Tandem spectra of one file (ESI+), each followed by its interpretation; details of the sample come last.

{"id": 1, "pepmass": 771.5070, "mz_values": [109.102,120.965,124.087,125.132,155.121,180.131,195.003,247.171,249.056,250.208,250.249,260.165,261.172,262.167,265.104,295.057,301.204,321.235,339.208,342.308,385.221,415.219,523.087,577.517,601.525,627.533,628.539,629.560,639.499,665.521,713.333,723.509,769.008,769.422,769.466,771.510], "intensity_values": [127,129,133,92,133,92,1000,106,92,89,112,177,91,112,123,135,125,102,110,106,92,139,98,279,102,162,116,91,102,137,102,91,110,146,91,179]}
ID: Low-mass fragments fit 125.132 C9H17+, 109.102 C8H13+. No confident formula. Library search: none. Observed at 12.8 min.

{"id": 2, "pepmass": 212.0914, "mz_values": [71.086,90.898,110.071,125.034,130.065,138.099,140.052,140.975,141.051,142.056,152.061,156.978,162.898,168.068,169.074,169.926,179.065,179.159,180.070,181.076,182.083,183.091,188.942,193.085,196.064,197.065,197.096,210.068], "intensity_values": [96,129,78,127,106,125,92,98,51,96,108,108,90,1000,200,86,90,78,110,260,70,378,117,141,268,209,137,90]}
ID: Low-mass fragments fit 71.086 C5H11+. No confident formula. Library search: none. Observed at 1.6 min.

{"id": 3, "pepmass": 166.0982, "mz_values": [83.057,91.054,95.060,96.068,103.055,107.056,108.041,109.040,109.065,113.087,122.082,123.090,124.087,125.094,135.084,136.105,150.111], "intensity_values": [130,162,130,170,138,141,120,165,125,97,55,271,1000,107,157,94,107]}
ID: Losses from the precursor: C2H2O to 124.087. Low-mass fragments fit 91.054 C7H7+. Commonly read as 91.054 (benzyl or tropylium), though other structures fit. Formula candidates: C8H12N3O+ (53% of fragment height). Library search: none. Observed at 10.8 min.

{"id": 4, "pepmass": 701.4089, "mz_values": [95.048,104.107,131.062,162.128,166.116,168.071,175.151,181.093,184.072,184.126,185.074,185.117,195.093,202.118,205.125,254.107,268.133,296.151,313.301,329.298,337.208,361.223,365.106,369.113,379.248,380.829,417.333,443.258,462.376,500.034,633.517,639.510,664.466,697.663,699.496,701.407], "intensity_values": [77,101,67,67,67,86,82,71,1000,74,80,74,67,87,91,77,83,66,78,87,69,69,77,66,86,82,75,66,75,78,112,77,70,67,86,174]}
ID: Low-mass fragments fit 162.128 C11H16N+, 104.107 C5H14NO+. No confident formula. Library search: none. Observed at 12.0 min.

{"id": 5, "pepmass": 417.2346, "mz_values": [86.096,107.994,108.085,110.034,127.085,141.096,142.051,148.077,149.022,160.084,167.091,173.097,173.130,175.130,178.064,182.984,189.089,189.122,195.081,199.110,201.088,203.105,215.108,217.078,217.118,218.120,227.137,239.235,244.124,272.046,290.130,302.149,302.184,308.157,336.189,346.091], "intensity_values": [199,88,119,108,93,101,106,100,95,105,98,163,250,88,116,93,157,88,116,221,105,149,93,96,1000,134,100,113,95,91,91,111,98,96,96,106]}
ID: Low-mass fragments fit 110.034 C4H4N3O+, 86.096 C5H12N+. Commonly read as 86.096 (leucine or isoleucine immonium), though other structures fit. No confident formula. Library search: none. Observed at 2.8 min.

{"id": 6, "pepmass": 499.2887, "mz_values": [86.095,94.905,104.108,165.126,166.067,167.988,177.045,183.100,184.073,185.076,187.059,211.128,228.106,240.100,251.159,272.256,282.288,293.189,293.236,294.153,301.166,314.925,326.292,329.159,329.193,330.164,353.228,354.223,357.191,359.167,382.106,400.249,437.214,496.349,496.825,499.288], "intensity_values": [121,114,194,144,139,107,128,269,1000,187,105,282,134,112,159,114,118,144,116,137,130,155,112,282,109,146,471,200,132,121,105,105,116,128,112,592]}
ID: Losses from the precursor: C6H10O4 to 353.228. Low-mass fragments fit 86.095 C5H12N+. No confident formula. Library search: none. Observed at 6.8 min.

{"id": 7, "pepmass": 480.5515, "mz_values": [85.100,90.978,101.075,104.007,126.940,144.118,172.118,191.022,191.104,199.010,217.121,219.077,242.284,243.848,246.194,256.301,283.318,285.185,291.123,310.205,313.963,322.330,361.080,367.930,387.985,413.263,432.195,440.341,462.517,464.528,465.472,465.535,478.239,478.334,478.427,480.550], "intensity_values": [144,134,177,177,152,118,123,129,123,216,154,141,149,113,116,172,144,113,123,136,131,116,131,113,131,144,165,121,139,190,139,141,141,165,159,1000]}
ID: Ion formula probably C33H70N+. Much of the strong signal is not assigned to this ion. Observed at 13.2 min.

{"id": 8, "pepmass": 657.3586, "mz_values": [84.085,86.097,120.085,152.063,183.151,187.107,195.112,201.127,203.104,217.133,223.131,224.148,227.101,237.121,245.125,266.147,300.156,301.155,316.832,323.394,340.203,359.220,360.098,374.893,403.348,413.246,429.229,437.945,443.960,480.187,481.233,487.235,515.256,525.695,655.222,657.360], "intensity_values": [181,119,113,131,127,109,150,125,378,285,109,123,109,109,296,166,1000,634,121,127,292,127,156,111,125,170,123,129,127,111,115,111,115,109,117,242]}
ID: Low-mass fragments fit 86.097 C5H12N+. No confident formula. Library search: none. Observed at 3.5 min.

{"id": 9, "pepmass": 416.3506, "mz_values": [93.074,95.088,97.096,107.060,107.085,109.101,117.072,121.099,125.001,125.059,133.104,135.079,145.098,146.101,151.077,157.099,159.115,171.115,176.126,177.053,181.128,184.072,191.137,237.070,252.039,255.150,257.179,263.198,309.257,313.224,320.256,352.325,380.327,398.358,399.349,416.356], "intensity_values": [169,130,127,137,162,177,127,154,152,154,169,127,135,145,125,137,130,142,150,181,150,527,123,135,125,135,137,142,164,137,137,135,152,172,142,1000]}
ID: Losses from the precursor: 2 H2O to 380.327. Low-mass fragments fit 109.101 C8H13+, 107.085 C8H11+. No confident formula. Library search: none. Observed at 9.5 min.

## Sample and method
Sample origin: Pseudomonas aeruginosa
Mass spectrometer: maXis
Strain: PA14
Treatment: bicarbonate
Dataset: Bicarbonate and Pseudomonas 3D
Keywords: 3D Microbial culture
MassIVE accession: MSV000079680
